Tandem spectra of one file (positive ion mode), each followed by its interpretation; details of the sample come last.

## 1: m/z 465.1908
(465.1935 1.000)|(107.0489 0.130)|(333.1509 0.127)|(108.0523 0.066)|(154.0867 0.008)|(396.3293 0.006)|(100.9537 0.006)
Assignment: Small ions: 154.0867 C8H12NO2+, 107.0489 C7H7O+. Formula candidates: C28H25N4O3+ (87% of fragment height). RT 98 s.

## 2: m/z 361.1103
(245.0627 1.000) <C8H14NaO7+>|(361.1101 0.611) <precursor>|(172.0966 0.128)|(154.0859 0.060)|(185.0416 0.043) <C6H10NaO5+>|(157.0472 0.029)|(227.0523 0.020)
Assignment: Best ion formula, uncertain: C13H22NaO10+. Confidence 0.55. RT 53 s.

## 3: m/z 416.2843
(89.0596 1.000) <C4H9O2+>|(133.0857 0.790) <C6H13O3+>|(371.2269 0.492) <C16H35O9+ (C2H7N lost)>|(177.1121 0.320) <C8H17O4+>|(416.2851 0.085) <precursor>|(327.2008 0.036)|(283.1725 0.031)|(87.0439 0.030)|(291.9831 0.025)|(198.8704 0.022)|(154.0867 0.022)|(240.2351 0.022)|(271.9987 0.020)
Assignment: Likely formula C18H38O9 ([M+NH4]+, ion C18H42NO9+). Class: Organooxygen compounds. Confidence 0.84. RT 118 s.
Candidates for C18H38O9 [M+NH4]+, with the chance of each: 3,6,9,12,15,18,21,24-octaoxahexacosan-1-ol, CCOCCOCCOCCOCCOCCOCCOCCOCCO (0.41); something else (0.59)

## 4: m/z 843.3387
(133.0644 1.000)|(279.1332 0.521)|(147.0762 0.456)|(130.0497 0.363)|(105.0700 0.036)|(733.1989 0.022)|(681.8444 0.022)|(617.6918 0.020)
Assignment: Small ions: 147.0762 C5H11N2O3+, 130.0497 C5H8NO3+. RT 86 s.

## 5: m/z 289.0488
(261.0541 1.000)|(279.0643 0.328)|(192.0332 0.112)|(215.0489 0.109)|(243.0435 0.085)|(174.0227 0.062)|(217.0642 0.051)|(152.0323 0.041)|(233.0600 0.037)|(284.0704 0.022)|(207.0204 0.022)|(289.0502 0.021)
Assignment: Precursor loses CO to 261.0541, C2H2O3 to 215.0489. RT 65 s.

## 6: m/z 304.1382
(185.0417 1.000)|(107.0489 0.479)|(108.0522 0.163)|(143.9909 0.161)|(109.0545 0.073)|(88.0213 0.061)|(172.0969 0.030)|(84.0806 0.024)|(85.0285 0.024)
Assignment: Best ion formula, uncertain: C13H22NO7+. Much of the strong signal is not assigned to this ion. RT 35 s.

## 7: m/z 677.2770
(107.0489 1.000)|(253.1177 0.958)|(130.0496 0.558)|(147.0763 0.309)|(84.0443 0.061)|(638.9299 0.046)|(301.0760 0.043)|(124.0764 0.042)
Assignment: Small ions: 147.0763 C5H11N2O3+, 130.0496 C5H8NO3+, 107.0489 C7H7O+, 84.0443 C4H6NO+. Formula candidates: C29H45N2O16+ (90% of fragment height). RT 36 s.

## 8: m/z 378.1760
(171.0648 1.000) <C8H11O4+>|(139.0388 0.514) <C7H7O3+>|(154.0854 0.082) <C8H12NO2+>|(310.1766 0.069)|(209.0010 0.063)|(215.1106 0.062)|(127.0393 0.056) <C6H7O3+>|(85.0281 0.056) <C4H5O2+>|(124.1468 0.049)|(90.9022 0.047)
Assignment: Best ion formula, uncertain: C16H28NO9+. Confidence 0.64. RT 36 s.

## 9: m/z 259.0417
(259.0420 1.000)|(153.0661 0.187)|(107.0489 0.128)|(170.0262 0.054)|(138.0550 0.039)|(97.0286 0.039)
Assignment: Best ion formula, uncertain: C8H12NaO8+. This ion alone may not settle the call. RT 40 s.

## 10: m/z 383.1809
(121.0646 1.000) <C8H9O+>|(383.1808 0.361) <precursor>|(366.1542 0.239) <C18H24NO7+ (NH3 lost)>|(254.1382 0.170) <C13H20NO4+>|(337.1749 0.101) <C17H25N2O5+ (CH2O2 lost)>|(107.0488 0.097) <C7H7O+>|(250.1069 0.083) <C13H16NO4+>|(84.0443 0.077) <C4H6NO+>|(236.1280 0.077) <C13H18NO3+>|(219.1013 0.073) <C13H15O3+>|(130.0498 0.056) <C5H8NO3+>|(348.1437 0.029)|(319.1656 0.021)
Assignment: Likely formula C18H26N2O7 ([M+H]+, ion C18H27N2O7+). Class: Carboxylic acids and derivatives. Confidence 0.87. RT 111 s.

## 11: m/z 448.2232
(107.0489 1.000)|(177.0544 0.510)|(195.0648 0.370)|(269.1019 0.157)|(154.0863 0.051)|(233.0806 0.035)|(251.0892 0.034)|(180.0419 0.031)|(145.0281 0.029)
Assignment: Small ions: 154.0863 C8H12NO2+, 107.0489 C7H7O+. RT 113 s.

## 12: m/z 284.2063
(239.1482 1.000) <C10H23O6+ (C2H7N lost)>|(133.0857 0.797) <C6H13O3+>|(89.0596 0.748) <C4H9O2+>|(151.0387 0.747)|(122.0091 0.260)|(178.0583 0.183)|(88.0215 0.142)|(261.0537 0.131)|(177.1121 0.111)|(195.1226 0.047) <C8H19O5+ (C4H11NO lost)>|(216.0668 0.042)|(129.0307 0.038)|(110.0210 0.038)|(151.0964 0.035)|(77.9782 0.033)|(247.8598 0.032)|(75.9325 0.027)
Assignment: [M+NH4]+ of C12H26O6; best candidate, uncertain: 3,6,9,12,15-Pentaoxaheptadecan-1-ol, CCOCCOCCOCCOCCOCCO. Class: Organooxygen compounds. Confidence 0.50. RT 61 s.
Candidates for C12H26O6 [M+NH4]+, with the chance of each: 3,6,9,12,15-Pentaoxaheptadecan-1-ol, CCOCCOCCOCCOCCOCCO (0.50); something else (0.50)

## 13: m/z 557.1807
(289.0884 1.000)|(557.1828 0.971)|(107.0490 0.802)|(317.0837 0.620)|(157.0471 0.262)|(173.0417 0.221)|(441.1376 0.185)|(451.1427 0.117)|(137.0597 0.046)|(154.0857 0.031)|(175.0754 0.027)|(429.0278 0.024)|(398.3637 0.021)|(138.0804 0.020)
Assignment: Small ions: 107.0490 C7H7O+. Formula candidates: C23H34NaO14+ (87% of fragment height). RT 101 s.

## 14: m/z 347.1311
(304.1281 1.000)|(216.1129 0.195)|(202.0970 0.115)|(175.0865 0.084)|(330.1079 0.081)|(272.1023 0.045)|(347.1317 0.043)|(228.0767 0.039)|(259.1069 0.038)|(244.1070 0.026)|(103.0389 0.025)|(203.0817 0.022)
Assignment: Best ion formula, uncertain: C13H24NaO9+. This ion alone may not settle the call. Much of the strong signal is not assigned to this ion. RT 88 s.

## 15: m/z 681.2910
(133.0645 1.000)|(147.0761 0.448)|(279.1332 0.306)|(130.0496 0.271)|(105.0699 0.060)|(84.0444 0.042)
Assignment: Small ions: 147.0761 C5H11N2O3+, 130.0496 C5H8NO3+, 105.0699 C8H9+. Formula candidates: C25H49N2O19+ (100% of fragment height). RT 89 s.

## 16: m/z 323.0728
(323.0719 1.000) <precursor>|(185.0415 0.705) <C6H10NaO5+>|(161.0208 0.108) <C7H6NaO3+>|(305.0795 0.045)|(178.8338 0.039)|(187.9712 0.030)|(129.1589 0.029)
Assignment: Likely formula C13H16O8 ([M+Na]+, ion C13H16NaO8+). This scan alone may not settle the call. Confidence 0.92. RT 56 s.
Candidates for C13H16O8 [M+Na]+, with the chance of each: 1-(4-Hydroxybenzoyl)glucose, O=C(OC1OC(CO)C(O)C(O)C1O)c1ccc(O)cc1 (0.10); Benzoic acid + 1O, O-Hex, O=C(O)c1ccccc1OC1OC(CO)C(O)C(O)C1O (0.04); glucosyl salicylate, O=C(OC1OC(CO)C(O)C(O)C1O)c1ccccc1O (0.04); something else (0.82)

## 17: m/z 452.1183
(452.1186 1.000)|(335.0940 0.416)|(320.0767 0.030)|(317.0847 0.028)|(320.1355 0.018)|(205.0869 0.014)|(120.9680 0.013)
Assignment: Formula candidates: C12H28N3O11P2+ (100% of fragment height). RT 71 s.

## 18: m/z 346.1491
(85.0284 1.000) <C4H5O2+>|(107.0490 0.813) <C7H7O+>|(145.0496 0.380) <C6H9O4+>|(149.0593 0.369) <C9H9O2+>|(127.0387 0.316) <C6H7O3+>|(97.0284 0.258) <C5H5O2+>|(180.0863 0.129) <C6H14NO5+>|(204.2186 0.075)|(233.0822 0.070)|(184.0976 0.064)|(167.0714 0.056)|(93.0761 0.056)|(245.8986 0.056)|(103.0095 0.053)|(146.9208 0.052)
Assignment: [M+NH4]+ of C15H20O8; a weak lead is O=C(O)CCc1ccc(OC2OC(CO)C(O)C(O)C2O)cc1 or something close to it. Class: Organooxygen compounds. Confidence 0.58. RT 84 s.
Candidates for C15H20O8 [M+NH4]+, with the chance of each: O=C(O)CCc1ccc(OC2OC(CO)C(O)C(O)C2O)cc1 (0.58); COC(=O)Cc1ccc(OC2OC(CO)C(O)C(O)C2O)cc1 (0.11); Dihydromelilotoside, O=C(O)CCc1ccccc1OC1OC(CO)C(O)C(O)C1O (0.04); something else (0.27)

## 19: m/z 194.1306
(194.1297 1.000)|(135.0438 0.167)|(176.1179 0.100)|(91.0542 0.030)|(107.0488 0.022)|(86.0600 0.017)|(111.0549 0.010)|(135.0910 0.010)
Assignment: Small ions: 91.0542 C7H7+, 86.0600 C4H8NO+. RT 38 s.

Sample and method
Species: Cucumis melo and Bacillus subtilis
Acquired on: Q Exactive
Preparation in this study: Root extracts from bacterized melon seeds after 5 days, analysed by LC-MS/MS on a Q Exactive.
Run details: strain: FZB42; setting: root position: inicio; genotype: bmyA fen double knockout; material: seed root; time: 5 days
Data set: Bacterized roots 3
Accession: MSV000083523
